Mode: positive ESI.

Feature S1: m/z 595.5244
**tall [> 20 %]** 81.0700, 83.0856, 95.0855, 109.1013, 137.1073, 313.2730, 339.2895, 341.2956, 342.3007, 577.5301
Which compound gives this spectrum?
Small ions: 137.1073 C8H13N2+, 109.1013 C8H13+, 95.0855 C7H11+, 83.0856 C6H11+, 81.0700 C6H9+. RT = 9.8 min

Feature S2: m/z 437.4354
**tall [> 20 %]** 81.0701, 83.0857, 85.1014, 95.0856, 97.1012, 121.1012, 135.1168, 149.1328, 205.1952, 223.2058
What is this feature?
Ranked ion formulas (unconfirmed): C29H57O2+ 0.86. Assuming C29H57O2+: fragments: 223.2058 C15H27O+, 205.1952 C15H25+, 97.1012 C7H13+, 95.0856 C7H11+, 85.1014 C6H13+, 83.0857 C6H11+, 81.0701 C6H9+. RT = 9.8 min

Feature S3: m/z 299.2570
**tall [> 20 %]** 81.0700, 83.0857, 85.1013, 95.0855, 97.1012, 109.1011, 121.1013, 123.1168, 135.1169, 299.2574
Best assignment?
Tentative composition C18H35O3+. Estimated probability 0.78. RT = 9.9 min.
Assigned peaks: 299.2574 precursor | 109.1011 C8H13+ (C10H22O3 lost) | 97.1012 C7H13+ | 95.0855 C7H11+ | 85.1013 C6H13+ | 83.0857 C6H11+ | 81.0700 C6H9+

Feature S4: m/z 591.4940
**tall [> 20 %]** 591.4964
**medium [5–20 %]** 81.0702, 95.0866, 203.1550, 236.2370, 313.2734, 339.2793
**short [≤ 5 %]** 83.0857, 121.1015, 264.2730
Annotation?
Composition C35H68NaO5+; not identified further. A better scan would help confirm this. RT = 9.8 min

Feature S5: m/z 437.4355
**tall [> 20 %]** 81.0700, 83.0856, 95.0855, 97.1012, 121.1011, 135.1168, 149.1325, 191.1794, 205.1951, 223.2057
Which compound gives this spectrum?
Ranked ion formulas (unconfirmed): C29H57O2+ 0.85. Assuming C29H57O2+: peaks explained: 223.2057 C15H27O+, 205.1951 C15H25+, 191.1794 C14H23+, 97.1012 C7H13+, 95.0855 C7H11+, 83.0856 C6H11+, 81.0700 C6H9+. RT = 9.8 min

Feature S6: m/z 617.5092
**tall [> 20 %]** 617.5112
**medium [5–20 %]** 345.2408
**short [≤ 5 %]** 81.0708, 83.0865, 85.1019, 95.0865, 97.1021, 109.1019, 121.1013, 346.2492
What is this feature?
Tentative composition C37H70NaO5+. RT = 9.9 min.
Assigned peaks: 617.5112 precursor | 345.2408 C20H34NaO3+ | 109.1019 C8H13+ | 97.1021 C7H13+ | 95.0865 C7H11+ | 85.1019 C6H13+ | 83.0865 C6H11+ | 81.0708 C6H9+

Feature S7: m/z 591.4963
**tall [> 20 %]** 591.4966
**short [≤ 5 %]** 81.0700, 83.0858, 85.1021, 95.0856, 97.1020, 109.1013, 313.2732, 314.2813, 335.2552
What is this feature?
Tentative composition C35H68NaO5+. RT = 9.6 min.
Assigned peaks: 591.4966 precursor | 335.2552 C19H36NaO3+ | 313.2732 C19H37O3+ | 109.1013 C8H13+ | 97.1020 C7H13+ | 95.0856 C7H11+ | 85.1021 C6H13+ | 83.0858 C6H11+ | 81.0700 C6H9+

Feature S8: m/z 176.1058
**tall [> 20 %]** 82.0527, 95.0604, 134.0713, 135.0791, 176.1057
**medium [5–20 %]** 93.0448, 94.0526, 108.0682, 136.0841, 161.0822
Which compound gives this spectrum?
Small ions: 134.0713 C7H8N3+. RT = 10.0 min

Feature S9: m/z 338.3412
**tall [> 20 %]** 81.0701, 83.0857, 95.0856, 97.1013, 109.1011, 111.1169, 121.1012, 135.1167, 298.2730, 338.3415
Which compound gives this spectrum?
Likely formula C22H43NO ([M+H]+, ion C22H44NO+). Estimated probability 0.96. RT = 9.9 min.
Assigned peaks: 338.3415 precursor | 111.1169 C8H15+ | 109.1011 C8H13+ | 97.1013 C7H13+ | 95.0856 C7H11+ | 83.0857 C6H11+ | 81.0701 C6H9+

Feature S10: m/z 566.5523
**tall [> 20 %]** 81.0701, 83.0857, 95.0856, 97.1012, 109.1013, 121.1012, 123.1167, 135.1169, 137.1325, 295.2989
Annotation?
Tentatively the lipid Cer 36:1;O2 (C36H71NO3, [M+H]+). A better scan would help confirm this. Estimated probability 0.52. RT = 9.9 min.
Assigned peaks: 295.2989 C20H39O+ | 137.1325 C10H17+ | 109.1013 C8H13+ | 97.1012 C7H13+ | 95.0856 C7H11+ | 83.0857 C6H11+ | 81.0701 C6H9+

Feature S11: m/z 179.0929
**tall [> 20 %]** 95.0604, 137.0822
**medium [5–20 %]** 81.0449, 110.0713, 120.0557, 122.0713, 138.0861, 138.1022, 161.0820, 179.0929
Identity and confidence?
Likely formula C8H10N4O ([M+H]+, ion C8H11N4O+). Estimated probability 0.83. RT = 9.9 min.
Assigned peaks: 179.0929 precursor | 161.0820 C8H9N4+ (H2O lost) | 137.0822 C6H9N4+ (C2H2O lost) | 122.0713 C6H8N3+ (C2H3NO lost) | 120.0557 C6H6N3+ (C2H5NO lost) | 110.0713 C5H8N3+ (C3H3NO lost) | 95.0604 C5H7N2+ (C3H4N2O lost) | 81.0449 C4H5N2+ (C4H6N2O lost)

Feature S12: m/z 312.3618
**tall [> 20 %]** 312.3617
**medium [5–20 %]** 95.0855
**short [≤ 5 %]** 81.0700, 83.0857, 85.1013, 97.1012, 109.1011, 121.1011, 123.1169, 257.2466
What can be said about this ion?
Ranked ion formulas (unconfirmed): C21H46N+ 0.56. Assuming C21H46N+: peaks explained: 97.1012 C7H13+, 85.1013 C6H13+, 83.0857 C6H11+. RT = 9.9 min

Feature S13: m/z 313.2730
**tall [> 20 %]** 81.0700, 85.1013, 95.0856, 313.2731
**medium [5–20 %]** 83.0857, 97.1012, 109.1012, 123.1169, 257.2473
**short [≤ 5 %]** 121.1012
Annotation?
Probably MG 16:0, C19H38O4, as [M+H-H2O]+. Estimated probability 0.80. RT = 9.8 min.
Assigned peaks: 313.2731 precursor | 257.2473 C16H33O2+ (C3H4O lost) | 109.1012 C8H13+ | 97.1012 C7H13+ | 95.0856 C7H11+ | 85.1013 C6H13+ | 83.0857 C6H11+ | 81.0700 C6H9+

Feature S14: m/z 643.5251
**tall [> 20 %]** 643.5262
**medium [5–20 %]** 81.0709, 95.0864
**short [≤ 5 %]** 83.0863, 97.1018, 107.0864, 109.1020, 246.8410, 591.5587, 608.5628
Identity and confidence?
Tentative composition C39H72NaO5+. RT = 10.0 min.
Assigned peaks: 643.5262 precursor | 109.1020 C8H13+ | 107.0864 C8H11+ | 97.1018 C7H13+ | 95.0864 C7H11+ | 83.0863 C6H11+ | 81.0709 C6H9+

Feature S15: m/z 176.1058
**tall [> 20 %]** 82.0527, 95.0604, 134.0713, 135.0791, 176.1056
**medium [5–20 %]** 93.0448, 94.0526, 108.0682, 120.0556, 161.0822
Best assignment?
Small ions: 134.0713 C7H8N3+, 120.0556 C6H6N3+. RT = 9.9 min

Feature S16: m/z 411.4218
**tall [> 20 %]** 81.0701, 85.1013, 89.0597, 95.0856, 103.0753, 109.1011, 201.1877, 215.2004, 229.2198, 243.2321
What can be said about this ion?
Tentative composition C27H55O2+. Estimated probability 0.70. RT = 9.7 min.
Chance of each structure for C27H54O2 [M+H]+: tetradecyl 11-methyldodecanoate, CCCCCCCCCCCCCCOC(=O)CCCCCCCCCC(C)C: 0.06 | 12-methyltridecyl 11-methyldodecanoate, CC(C)CCCCCCCCCCCOC(=O)CCCCCCCCCC(C)C: 0.05 | other: 0.89
Assigned peaks: 243.2321 C15H31O2+ (C12H24 lost) | 215.2004 C13H27O2+ (C14H28 lost) | 109.1011 C8H13+ | 103.0753 C5H11O2+ | 95.0856 C7H11+ | 85.1013 C6H13+ | 81.0701 C6H9+

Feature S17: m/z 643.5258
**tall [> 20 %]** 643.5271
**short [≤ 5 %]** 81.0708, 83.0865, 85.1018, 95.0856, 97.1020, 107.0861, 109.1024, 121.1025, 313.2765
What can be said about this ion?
Tentative composition C39H72NaO5+. RT = 9.9 min.
Assigned peaks: 643.5271 precursor | 107.0861 C8H11+ | 97.1020 C7H13+ | 95.0856 C7H11+ | 85.1018 C6H13+ | 83.0865 C6H11+ | 81.0708 C6H9+

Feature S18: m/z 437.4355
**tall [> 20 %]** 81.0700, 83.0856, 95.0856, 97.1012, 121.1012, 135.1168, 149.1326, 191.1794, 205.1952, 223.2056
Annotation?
Ranked ion formulas (unconfirmed): C29H57O2+ 0.85. Assuming C29H57O2+: fragment formulas: 223.2056 C15H27O+, 205.1952 C15H25+, 191.1794 C14H23+, 97.1012 C7H13+, 95.0856 C7H11+, 83.0856 C6H11+, 81.0700 C6H9+. RT = 9.9 min

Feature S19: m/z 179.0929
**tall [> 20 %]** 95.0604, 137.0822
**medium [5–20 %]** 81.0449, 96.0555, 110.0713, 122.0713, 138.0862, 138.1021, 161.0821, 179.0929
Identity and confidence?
Likely formula C8H10N4O ([M+H]+, ion C8H11N4O+). Estimated probability 0.83. RT = 9.7 min.
Assigned peaks: 179.0929 precursor | 161.0821 C8H9N4+ (H2O lost) | 137.0822 C6H9N4+ (C2H2O lost) | 122.0713 C6H8N3+ (C2H3NO lost) | 110.0713 C5H8N3+ (C3H3NO lost) | 96.0555 C4H6N3+ (C4H5NO lost) | 95.0604 C5H7N2+ (C3H4N2O lost) | 81.0449 C4H5N2+ (C4H6N2O lost)

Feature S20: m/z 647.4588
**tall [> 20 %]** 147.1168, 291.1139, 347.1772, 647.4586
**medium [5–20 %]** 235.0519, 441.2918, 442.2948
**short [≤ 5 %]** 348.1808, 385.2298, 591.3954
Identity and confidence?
[M+H]+ of C42H63O3P; best candidate, uncertain: Irgafos 168, CC(C)(C)c1ccc(OP(Oc2ccc(C(C)(C)C)cc2C(C)(C)C)Oc2ccc(C(C)(C)C)cc2C(C)(C)C)c(C(C)(C)C)c1. Estimated probability 0.60. RT = 9.7 min.
Chance of each structure for C42H63O3P [M+H]+: Irgafos 168, CC(C)(C)c1ccc(OP(Oc2ccc(C(C)(C)C)cc2C(C)(C)C)Oc2ccc(C(C)(C)C)cc2C(C)(C)C)c(C(C)(C)C)c1: 0.60 | tris(3,5-ditert-butylphenyl) phosphite, CC(C)(C)c1cc(OP(Oc2cc(C(C)(C)C)cc(C(C)(C)C)c2)Oc2cc(C(C)(C)C)cc(C(C)(C)C)c2)cc(C(C)(C)C)c1: 0.04 | other: 0.36
Assigned peaks: 647.4586 precursor | 591.3954 C38H56O3P+ (C4H8 lost) | 347.1772 C20H28O3P+ | 291.1139 C16H20O3P+ | 235.0519 C12H12O3P+ | 147.1168 C11H15+

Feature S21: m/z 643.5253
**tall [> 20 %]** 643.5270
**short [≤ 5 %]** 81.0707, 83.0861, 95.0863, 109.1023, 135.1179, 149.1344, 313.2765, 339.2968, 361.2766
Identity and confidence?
Tentative composition C39H72NaO5+. RT = 9.7 min

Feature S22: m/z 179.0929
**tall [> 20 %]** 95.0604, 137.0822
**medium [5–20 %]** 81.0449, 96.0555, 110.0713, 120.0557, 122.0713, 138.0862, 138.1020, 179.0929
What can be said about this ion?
Likely formula C8H10N4O ([M+H]+, ion C8H11N4O+). Estimated probability 0.83. RT = 9.6 min.
Assigned peaks: 179.0929 precursor | 137.0822 C6H9N4+ (C2H2O lost) | 122.0713 C6H8N3+ (C2H3NO lost) | 120.0557 C6H6N3+ (C2H5NO lost) | 110.0713 C5H8N3+ (C3H3NO lost) | 96.0555 C4H6N3+ (C4H5NO lost) | 95.0604 C5H7N2+ (C3H4N2O lost) | 81.0449 C4H5N2+ (C4H6N2O lost)

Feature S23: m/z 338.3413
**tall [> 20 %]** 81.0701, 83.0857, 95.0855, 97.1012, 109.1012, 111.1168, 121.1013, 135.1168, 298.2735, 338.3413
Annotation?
Likely formula C22H43NO ([M+H]+, ion C22H44NO+). Estimated probability 0.96. RT = 9.7 min.
Assigned peaks: 338.3413 precursor | 111.1168 C8H15+ | 109.1012 C8H13+ | 97.1012 C7H13+ | 95.0855 C7H11+ | 83.0857 C6H11+ | 81.0701 C6H9+

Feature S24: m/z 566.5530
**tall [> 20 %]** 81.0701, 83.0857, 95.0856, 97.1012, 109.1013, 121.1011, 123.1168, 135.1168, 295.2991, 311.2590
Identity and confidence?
Tentative composition C36H72NO3+. A better scan would help confirm this. Estimated probability 0.84. RT = 10.0 min.
Assigned peaks: 311.2590 C19H35O3+ | 295.2991 C20H39O+ | 109.1013 C8H13+ | 97.1012 C7H13+ | 95.0856 C7H11+ | 83.0857 C6H11+ | 81.0701 C6H9+

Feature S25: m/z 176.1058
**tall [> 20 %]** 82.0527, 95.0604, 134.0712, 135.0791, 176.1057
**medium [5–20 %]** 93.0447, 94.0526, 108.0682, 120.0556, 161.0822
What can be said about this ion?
Small ions: 134.0712 C7H8N3+, 120.0556 C6H6N3+. RT = 9.7 min

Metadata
Listed for the study as a whole: Homo sapiens, Propionibacterium acnes
Mass spectrometer: Q Exactive
Preparation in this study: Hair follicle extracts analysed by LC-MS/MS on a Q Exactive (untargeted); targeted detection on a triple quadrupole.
Data set: hair follicles propimycin detection
